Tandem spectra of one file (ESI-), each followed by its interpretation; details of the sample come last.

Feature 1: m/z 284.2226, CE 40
72.008:43[C2H2NO2-] 78.958:520 82.028:121[C4H4NO-] 100.039:999[C4H6NO2-] 115.920:53 120.961:50 125.838:29 130.942:44 148.957:151 178.991:32 183.175:138[C12H23O-] 216.941:41 216.989:85 244.983:77 264.991:150 284.226:44
Result: Ion C16H30NO3-, likely [M-H]- of C16H31NO3; structure open. (p = 0.76). It comes off at 7.6 min.

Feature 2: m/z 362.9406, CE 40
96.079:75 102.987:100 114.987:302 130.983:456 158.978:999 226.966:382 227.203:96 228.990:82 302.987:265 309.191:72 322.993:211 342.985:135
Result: Reads as inorganic or metal-containing ion. (p = 0.80). It comes off at 7.6 min.

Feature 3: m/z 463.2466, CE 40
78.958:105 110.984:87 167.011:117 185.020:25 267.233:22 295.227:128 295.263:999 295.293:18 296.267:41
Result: Candidate ion formulas, none certain: C22H40O8P- (score 0.78, explains 89%). Top candidate: [M-H]- of C22H41O8P. If C22H40O8P-: fragment formulas: 295.263 C19H35O2-, 295.227 C18H31O3-, 167.011 C4H8O5P-, 110.984 CH4O4P-, 78.958 O3P-. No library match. The spectrum may be mixed. It comes off at 7.5 min.

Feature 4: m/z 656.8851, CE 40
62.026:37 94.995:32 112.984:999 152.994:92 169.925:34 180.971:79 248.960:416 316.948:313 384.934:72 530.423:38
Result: Reads as inorganic or metal-containing ion. (p = 0.80). It comes off at 7.6 min.

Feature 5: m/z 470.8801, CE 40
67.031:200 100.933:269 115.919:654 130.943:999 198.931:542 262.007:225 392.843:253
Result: Reads as inorganic or metal-containing ion. (p = 0.80) The spectrum may be mixed. It comes off at 7.6 min.

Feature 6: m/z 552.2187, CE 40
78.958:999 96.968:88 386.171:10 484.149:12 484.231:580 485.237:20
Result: Candidate ion formulas, none certain: C30H35NO7P- (score 0.20, explains 100%). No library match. It comes off at 7.6 min.

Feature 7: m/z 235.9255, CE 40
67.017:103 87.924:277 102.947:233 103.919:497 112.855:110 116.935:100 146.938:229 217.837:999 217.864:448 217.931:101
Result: Reads as inorganic or metal-containing ion. (p = 0.65). It comes off at 7.6 min.

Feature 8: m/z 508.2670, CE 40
59.013:999[C2H3O2-] 78.958:364[O3P-] 115.934:50 140.011:183[C2H7NO4P-] 152.996:107[C3H6O5P-] 174.955:72 196.038:230[C5H11NO5P-] 214.048:63 220.177:144 220.202:160 235.927:70 251.201:801[C16H27O2-] 269.212:232[C16H29O3-] 304.914:77 311.222:547[C18H31O4-] 311.253:53 502.113:52 508.267:861[C23H43NO9P- precursor]
Result: Tentative composition C23H43NO9P-. Likely class: Glycerophospholipids. (p = 0.85). It comes off at 7.6 min.

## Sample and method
Source: Edwardsiella tarda
Mass spectrometer: Agilent 6470A
Preparation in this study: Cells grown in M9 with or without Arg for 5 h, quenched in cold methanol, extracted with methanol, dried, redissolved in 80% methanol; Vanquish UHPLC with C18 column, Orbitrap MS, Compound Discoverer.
Strain: ATCC 15947
Treatment: exogenous L-arginine
Medium: M9 minimal medium
Material: Bacterial cells
Time: 5 h
Title: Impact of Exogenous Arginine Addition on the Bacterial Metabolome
